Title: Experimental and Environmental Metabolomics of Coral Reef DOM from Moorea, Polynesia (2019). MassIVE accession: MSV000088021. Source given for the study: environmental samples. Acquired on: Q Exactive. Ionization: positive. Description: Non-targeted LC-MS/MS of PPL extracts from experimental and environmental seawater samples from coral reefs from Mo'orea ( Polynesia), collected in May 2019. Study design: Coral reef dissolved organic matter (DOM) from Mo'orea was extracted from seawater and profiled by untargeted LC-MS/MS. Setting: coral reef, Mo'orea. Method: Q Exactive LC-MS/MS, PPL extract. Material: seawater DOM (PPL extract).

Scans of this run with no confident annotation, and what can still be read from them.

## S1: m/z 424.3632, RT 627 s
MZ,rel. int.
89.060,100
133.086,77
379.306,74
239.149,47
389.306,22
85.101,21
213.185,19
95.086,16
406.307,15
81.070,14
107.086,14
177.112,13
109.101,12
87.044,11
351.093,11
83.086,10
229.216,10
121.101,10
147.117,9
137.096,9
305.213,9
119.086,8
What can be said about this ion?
[M+NH4]+ of C22H46O6; a weak lead is Laureth-5, CCCCCCCCCCCCOCCOCCOCCOCCOCCO or something close to it. Class: Organooxygen compounds. Confidence 0.65.
Annotated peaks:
  379.306 C20H43O6+ (loss of C2H7N)
  239.149 C10H23O6+ (loss of C12H27N)
  229.216 C14H29O2+ (loss of C8H21NO4)
  213.185 C13H25O2+
  147.117 C11H15+
  137.096 C9H13O+
  121.101 C9H13+
  119.086 C9H11+
  109.101 C8H13+
  107.086 C8H11+
  95.086 C7H11+
  87.044 C4H7O2+
  85.101 C6H13+
  83.086 C6H11+
  81.070 C6H9+
Structure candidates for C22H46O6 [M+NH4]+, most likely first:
  Laureth-5, CCCCCCCCCCCCOCCOCCOCCOCCOCCO: 65%
  CCCCCCCC(C)CCCOCCOCCOCCOCCOCCO: 3%
  CCCCCCCCC(C)CCOCCOCCOCCOCCOCCO: 3%
  other: 29%

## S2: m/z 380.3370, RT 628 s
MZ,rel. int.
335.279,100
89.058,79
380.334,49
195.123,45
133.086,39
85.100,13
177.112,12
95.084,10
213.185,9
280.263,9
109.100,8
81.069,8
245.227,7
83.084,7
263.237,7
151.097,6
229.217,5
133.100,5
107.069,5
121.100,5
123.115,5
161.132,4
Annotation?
[M+NH4]+ of C20H42O5; a weak lead is 3,6,9,12-Tetraoxatetracosan-1-ol, CCCCCCCCCCCCOCCOCCOCCOCCO or something close to it. This scan alone may not settle the call. Confidence 0.65.
Annotated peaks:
  380.334 precursor
  335.279 C18H39O5+ (loss of C2H7N)
  280.263 C18H34NO+ (loss of C2H12O4)
  263.237 C18H31O+ (loss of C2H15NO4)
  195.123 C8H19O5+ (loss of C12H27N)
  161.132 C12H17+
  151.097 C6H15O4+
  133.100 C10H13+
Structure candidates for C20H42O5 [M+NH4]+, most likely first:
  3,6,9,12-Tetraoxatetracosan-1-ol, CCCCCCCCCCCCOCCOCCOCCOCCO: 23%
  other: 77%

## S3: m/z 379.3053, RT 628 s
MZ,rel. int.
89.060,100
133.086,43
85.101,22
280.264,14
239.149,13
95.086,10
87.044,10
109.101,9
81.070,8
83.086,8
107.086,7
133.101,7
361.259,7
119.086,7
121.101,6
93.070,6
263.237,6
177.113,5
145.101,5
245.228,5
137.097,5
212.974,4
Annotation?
[M+H]+ of C20H42O6; a weak lead is 2-[2-[2-[2-(2-decoxyethoxy)ethoxy]ethoxy]ethoxy]ethanol, CCCCCCCCCCOCCOCCOCCOCCOCCO or something close to it. Class: Organooxygen compounds. Confidence 0.59.
Annotated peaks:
  263.237 C18H31O+ (loss of C2H12O5)
  239.149 C10H23O6+ (loss of C10H20)
  177.113 C8H17O4+
  145.101 C11H13+
  137.097 C9H13O+
  133.101 C10H13+
  133.086 C6H13O3+
  121.101 C9H13+
  119.086 C9H11+
  109.101 C8H13+
  107.086 C8H11+
  95.086 C7H11+
  93.070 C7H9+
  89.060 C4H9O2+
  87.044 C4H7O2+
  85.101 C6H13+
  83.086 C6H11+
  81.070 C6H9+
Structure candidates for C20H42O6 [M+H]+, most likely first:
  2-[2-[2-[2-(2-decoxyethoxy)ethoxy]ethoxy]ethoxy]ethanol, CCCCCCCCCCOCCOCCOCCOCCOCCO: 59%
  CCCCCCC(C)CCOCCOCCOCCOCCOCCO: 6%
  other: 35%

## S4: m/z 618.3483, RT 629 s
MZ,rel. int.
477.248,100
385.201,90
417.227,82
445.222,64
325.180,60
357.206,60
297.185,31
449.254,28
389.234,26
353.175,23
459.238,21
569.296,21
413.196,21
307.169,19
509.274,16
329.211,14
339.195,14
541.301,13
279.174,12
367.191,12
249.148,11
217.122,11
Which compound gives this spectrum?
The ion is C30H52NO12+. This scan alone may not settle the call. Some main peaks are unassigned, so the spectrum may be mixed.

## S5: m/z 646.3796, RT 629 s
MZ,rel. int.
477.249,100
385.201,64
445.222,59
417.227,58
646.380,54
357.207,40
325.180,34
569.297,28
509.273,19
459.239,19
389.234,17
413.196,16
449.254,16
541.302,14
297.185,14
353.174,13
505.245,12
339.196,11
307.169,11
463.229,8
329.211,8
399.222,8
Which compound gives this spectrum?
Best ion formula, uncertain: C32H56NO12+. This scan alone may not settle the call. Some main peaks are unassigned, so the spectrum may be mixed.

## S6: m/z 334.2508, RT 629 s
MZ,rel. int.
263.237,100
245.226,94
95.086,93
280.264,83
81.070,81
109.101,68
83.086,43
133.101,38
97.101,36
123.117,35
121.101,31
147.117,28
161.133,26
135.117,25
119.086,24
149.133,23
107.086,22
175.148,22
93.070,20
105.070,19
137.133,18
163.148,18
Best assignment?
By mass alone: 163.148 C12H19+, 161.133 C12H17+, 149.133 C11H17+, 147.117 C11H15+, 137.133 C10H17+, 135.117 C10H15+, 133.101 C10H13+, 123.117 C9H15+, 121.101 C9H13+, 119.086 C9H11+, 109.101 C8H13+, 107.086 C8H11+, 105.070 C8H9+, 97.101 C7H13+, 95.086 C7H11+, 93.070 C7H9+, 83.086 C6H11+, 81.070 C6H9+.

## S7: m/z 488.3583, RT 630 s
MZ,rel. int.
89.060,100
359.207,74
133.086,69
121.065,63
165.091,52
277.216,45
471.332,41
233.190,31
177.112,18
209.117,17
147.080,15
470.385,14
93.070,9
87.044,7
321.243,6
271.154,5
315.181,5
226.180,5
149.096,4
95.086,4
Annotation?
[M+NH4]+ of C26H46O7, probably CC(C)(C)CC(C)(C)c1ccc(OCCOCCOCCOCCOCCOCCO)cc1. Class: Benzene and substituted derivatives. Confidence 0.77.
Annotated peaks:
  471.332 C26H47O7+ (loss of NH3)
  359.207 C18H31O7+ (loss of C8H19N)
  315.181 C16H27O6+ (loss of C10H23NO)
  271.154 C14H23O5+
  233.190 C16H25O+
  226.180 C13H24NO2+
  209.117 C12H17O3+
  165.091 C10H13O2+
  149.096 C10H13O+
  147.080 C10H11O+
  121.065 C8H9O+
  95.086 C7H11+
  93.070 C7H9+
  87.044 C4H7O2+
Structure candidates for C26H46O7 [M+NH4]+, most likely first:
  CC(C)(C)CC(C)(C)c1ccc(OCCOCCOCCOCCOCCOCCO)cc1: 77%
  other: 23%

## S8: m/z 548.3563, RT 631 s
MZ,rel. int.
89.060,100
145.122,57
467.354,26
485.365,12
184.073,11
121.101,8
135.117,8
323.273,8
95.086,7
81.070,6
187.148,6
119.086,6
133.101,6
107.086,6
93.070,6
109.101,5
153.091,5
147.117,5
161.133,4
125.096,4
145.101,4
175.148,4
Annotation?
Best ion formula, uncertain: C29H51NNaO7+. Another ion of the same compound would help confirm this. Confidence 0.69.
Annotated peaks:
  187.148 C14H19+
  184.073 C10H11NNaO+
  175.148 C13H19+
  161.133 C12H17+
  153.091 C9H13O2+
  147.117 C11H15+
  145.122 C8H17O2+
  145.101 C11H13+
  135.117 C10H15+
  133.101 C10H13+
  125.096 C8H13O+
  121.101 C9H13+
  119.086 C9H11+
  109.101 C8H13+
  107.086 C8H11+
  95.086 C7H11+
  93.070 C7H9+
  81.070 C6H9+

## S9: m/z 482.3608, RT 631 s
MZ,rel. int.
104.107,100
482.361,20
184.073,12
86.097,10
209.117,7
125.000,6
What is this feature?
Probably LPC O-16:0, C24H52NO6P, as [M+H]+. Confidence 0.83.
Annotated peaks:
  482.361 precursor
  209.117 C12H17O3+
  184.073 C5H15NO4P+
  125.000 C2H6O4P+
  104.107 C5H14NO+
  86.097 C5H12N+

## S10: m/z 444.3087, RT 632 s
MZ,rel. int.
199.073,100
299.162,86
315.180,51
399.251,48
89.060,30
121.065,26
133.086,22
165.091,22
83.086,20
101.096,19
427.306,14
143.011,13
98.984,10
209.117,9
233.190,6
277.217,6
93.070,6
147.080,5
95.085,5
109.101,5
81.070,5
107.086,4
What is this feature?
Best ion formula, uncertain: C20H47NO7P+. This scan alone may not settle the call. Confidence 0.83.
Annotated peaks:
  399.251 C18H40O7P+ (loss of C2H7N)
  299.162 C12H28O6P+ (loss of C8H19NO)
  277.217 C18H29O2+ (loss of C2H18NO5P)
  233.190 C16H25O+
  209.117 C12H17O3+
  199.073 C6H16O5P+
  165.091 C10H13O2+
  147.080 C10H11O+
  143.011 C2H8O5P+
  133.086 C6H13O3+
  121.065 C8H9O+
  109.101 C8H13+
  107.086 C8H11+
  101.096 C6H13O+
  98.984 H4O4P+
  95.085 C7H11+
  93.070 C7H9+
  89.060 C4H9O2+
  83.086 C6H11+
  81.070 C6H9+

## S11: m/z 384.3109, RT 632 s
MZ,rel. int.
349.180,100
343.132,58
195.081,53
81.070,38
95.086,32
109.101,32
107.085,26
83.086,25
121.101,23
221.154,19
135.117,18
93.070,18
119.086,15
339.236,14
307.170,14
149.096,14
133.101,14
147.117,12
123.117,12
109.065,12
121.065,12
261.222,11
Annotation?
Likely formula C22H38O4 ([M+NH4]+, ion C22H42NO4+). Confidence 0.87.
Annotated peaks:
  149.096 C10H13O+
  147.117 C11H15+
  135.117 C10H15+
  133.101 C10H13+
  123.117 C9H15+
  121.101 C9H13+
  121.065 C8H9O+
  119.086 C9H11+
  109.101 C8H13+
  109.065 C7H9O+
  107.085 C8H11+
  95.086 C7H11+
  93.070 C7H9+
  83.086 C6H11+
  81.070 C6H9+

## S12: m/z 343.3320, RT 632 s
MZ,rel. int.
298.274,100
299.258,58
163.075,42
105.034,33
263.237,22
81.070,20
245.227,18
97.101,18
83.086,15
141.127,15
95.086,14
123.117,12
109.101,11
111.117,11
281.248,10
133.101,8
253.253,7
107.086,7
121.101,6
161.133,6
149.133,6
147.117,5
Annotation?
Best ion formula, uncertain: C20H43N2O2+. This spectrum alone may not be enough to confirm it. Confidence 0.59.
Annotated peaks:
  298.274 C18H36NO2+ (loss of C2H7N)
  253.253 C17H33O+ (loss of C3H10N2O)
  161.133 C12H17+ (loss of C8H26N2O2)
  149.133 C11H17+ (loss of C9H26N2O2)
  147.117 C11H15+ (loss of C9H28N2O2)
  141.127 C9H17O+
  133.101 C10H13+
  123.117 C9H15+
  121.101 C9H13+
  111.117 C8H15+
  109.101 C8H13+
  107.086 C8H11+
  97.101 C7H13+
  95.086 C7H11+
  83.086 C6H11+
  81.070 C6H9+

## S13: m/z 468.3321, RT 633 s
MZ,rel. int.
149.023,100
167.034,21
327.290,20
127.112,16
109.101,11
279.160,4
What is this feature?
Best ion formula, uncertain: C26H46NO6+. Confidence 0.69.
Annotated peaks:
  327.290 C20H39O3+ (loss of C6H7NO3)
  279.160 C16H23O4+ (loss of C10H23NO2)
  167.034 C8H7O4+
  149.023 C8H5O3+
  127.112 C8H15O+
  109.101 C8H13+

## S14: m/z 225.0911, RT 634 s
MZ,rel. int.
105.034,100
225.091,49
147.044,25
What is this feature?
[M+H]+ of C15H12O2, probably Dibenzoylmethane, O=C(CC(=O)c1ccccc1)c1ccccc1. Confidence 0.77.
Annotated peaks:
  225.091 precursor
  147.044 C9H7O2+ (loss of C6H6)
  105.034 C7H5O+ benzoyl
Structure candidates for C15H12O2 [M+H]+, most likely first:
  Dibenzoylmethane, O=C(CC(=O)c1ccccc1)c1ccccc1: 77%
  other: 23%

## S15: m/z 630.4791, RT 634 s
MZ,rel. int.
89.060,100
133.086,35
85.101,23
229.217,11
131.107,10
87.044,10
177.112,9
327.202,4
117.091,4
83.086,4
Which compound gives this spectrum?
[M+NH4]+ of C31H64O11; a weak lead is CCCCCCCCCCCOCCOCCOCCOCCOCCOCCOCCOCCOCCOCCO or something close to it. Class: Organooxygen compounds. Confidence 0.52.
Annotated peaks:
  327.202 C14H31O8+
  229.217 C14H29O2+
  177.112 C8H17O4+
  133.086 C6H13O3+
  131.107 C7H15O2+
  117.091 C6H13O2+
  89.060 C4H9O2+
  87.044 C4H7O2+
  85.101 C6H13+
  83.086 C6H11+

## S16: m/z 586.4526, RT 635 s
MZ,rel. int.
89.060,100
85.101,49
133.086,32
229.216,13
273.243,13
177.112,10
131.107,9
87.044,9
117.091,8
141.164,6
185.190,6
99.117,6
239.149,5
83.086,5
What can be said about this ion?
[M+NH4]+ of C29H60O10; a weak lead is CCCCCCCCCCCOCCOCCOCCOCCOCCOCCOCCOCCOCCO or something close to it. Class: Organooxygen compounds. Confidence 0.51.
Annotated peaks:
  273.243 C16H33O3+
  239.149 C10H23O6+
  229.216 C14H29O2+
  185.190 C12H25O+
  177.112 C8H17O4+
  141.164 C10H21+
  133.086 C6H13O3+
  131.107 C7H15O2+
  117.091 C6H13O2+
  99.117 C7H15+
  89.060 C4H9O2+
  87.044 C4H7O2+
  85.101 C6H13+
  83.086 C6H11+

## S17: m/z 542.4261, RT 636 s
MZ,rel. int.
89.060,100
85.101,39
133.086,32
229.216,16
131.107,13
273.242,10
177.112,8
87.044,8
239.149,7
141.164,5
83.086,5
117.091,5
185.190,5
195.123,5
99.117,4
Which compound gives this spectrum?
[M+NH4]+ of C27H56O9; a weak lead is CCCCCCCCCCCOCCOCCOCCOCCOCCOCCOCCOCCO or something close to it. Class: Organooxygen compounds. Confidence 0.50.
Annotated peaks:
  273.242 C16H33O3+
  239.149 C10H23O6+
  229.216 C14H29O2+
  195.123 C8H19O5+
  185.190 C12H25O+
  177.112 C8H17O4+
  141.164 C10H21+
  133.086 C6H13O3+
  131.107 C7H15O2+
  117.091 C6H13O2+
  99.117 C7H15+
  89.060 C4H9O2+
  87.044 C4H7O2+
  85.101 C6H13+
  83.086 C6H11+

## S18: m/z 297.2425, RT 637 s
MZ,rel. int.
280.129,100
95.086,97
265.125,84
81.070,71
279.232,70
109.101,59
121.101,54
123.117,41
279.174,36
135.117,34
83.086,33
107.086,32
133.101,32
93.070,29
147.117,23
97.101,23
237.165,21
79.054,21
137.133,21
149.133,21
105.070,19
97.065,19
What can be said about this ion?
The ion is C18H33O3+. Confidence 1.00.
Annotated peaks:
  279.232 C18H31O2+ (loss of H2O)
  149.133 C11H17+ (loss of C7H16O3)
  147.117 C11H15+ (loss of C7H18O3)
  137.133 C10H17+ (loss of C8H16O3)
  135.117 C10H15+ (loss of C8H18O3)
  133.101 C10H13+ (loss of C8H20O3)
  123.117 C9H15+ (loss of C9H18O3)
  121.101 C9H13+ (loss of C9H20O3)
  109.101 C8H13+ (loss of C10H20O3)
  107.086 C8H11+ (loss of C10H22O3)
  105.070 C8H9+ (loss of C10H24O3)
  97.101 C7H13+
  97.065 C6H9O+
  95.086 C7H11+
  93.070 C7H9+
  83.086 C6H11+
  81.070 C6H9+
  79.054 C6H7+

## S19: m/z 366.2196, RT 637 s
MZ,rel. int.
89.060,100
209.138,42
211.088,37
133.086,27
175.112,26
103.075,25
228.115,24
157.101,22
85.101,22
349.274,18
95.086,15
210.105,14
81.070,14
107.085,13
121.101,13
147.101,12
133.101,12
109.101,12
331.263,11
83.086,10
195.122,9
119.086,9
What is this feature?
By mass alone: 157.101 C12H13+, 147.101 C7H15O3+, 133.101 C10H13+, 133.086 C6H13O3+, 121.101 C9H13+, 119.086 C9H11+, 109.101 C8H13+, 107.085 C8H11+, 103.075 C5H11O2+, 95.086 C7H11+, 89.060 C4H9O2+, 85.101 C6H13+, 83.086 C6H11+, 81.070 C6H9+.

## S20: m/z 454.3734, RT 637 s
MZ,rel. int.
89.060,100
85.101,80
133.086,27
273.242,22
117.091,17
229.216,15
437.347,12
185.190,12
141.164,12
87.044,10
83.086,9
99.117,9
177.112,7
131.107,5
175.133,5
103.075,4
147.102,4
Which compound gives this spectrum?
[M+NH4]+ of C23H48O7; a weak lead is CCCCCCCCCCCOCCOCCOCCOCCOCCOCCO or something close to it. Class: Organooxygen compounds. Confidence 0.51.
Annotated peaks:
  437.347 C23H49O7+ (loss of NH3)
  229.216 C14H29O2+
  185.190 C12H25O+
  177.112 C8H17O4+
  175.133 C9H19O3+
  147.102 C7H15O3+
  141.164 C10H21+
  133.086 C6H13O3+
  131.107 C7H15O2+
  117.091 C6H13O2+
  103.075 C5H11O2+
  99.117 C7H15+
  89.060 C4H9O2+
  87.044 C4H7O2+
  85.101 C6H13+
  83.086 C6H11+

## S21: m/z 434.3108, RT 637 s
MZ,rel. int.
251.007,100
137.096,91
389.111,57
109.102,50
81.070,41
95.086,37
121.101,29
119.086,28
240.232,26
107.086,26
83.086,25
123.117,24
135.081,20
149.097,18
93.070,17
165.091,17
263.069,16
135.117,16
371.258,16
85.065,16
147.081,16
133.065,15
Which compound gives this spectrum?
The ion is C22H44NO7+. This scan alone may not settle the call. Confidence 0.91.
Annotated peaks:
  240.232 C15H30NO+ (loss of C7H14O6)
  165.091 C10H13O2+
  149.097 C10H13O+
  147.081 C10H11O+
  137.096 C9H13O+
  135.117 C10H15+
  135.081 C9H11O+
  133.065 C9H9O+
  123.117 C9H15+
  121.101 C9H13+
  119.086 C9H11+
  109.102 C8H13+
  107.086 C8H11+
  95.086 C7H11+
  93.070 C7H9+
  85.065 C5H9O+
  83.086 C6H11+
  81.070 C6H9+

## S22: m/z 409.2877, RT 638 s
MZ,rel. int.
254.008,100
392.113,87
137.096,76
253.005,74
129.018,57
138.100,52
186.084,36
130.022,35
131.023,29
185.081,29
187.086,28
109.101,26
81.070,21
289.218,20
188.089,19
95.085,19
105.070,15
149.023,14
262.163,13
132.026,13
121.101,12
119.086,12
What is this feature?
By mass alone: 137.096 C9H13O+, 129.018 C5H5O4+, 121.101 C9H13+, 119.086 C9H11+, 109.101 C8H13+, 105.070 C8H9+, 95.085 C7H11+, 81.070 C6H9+.
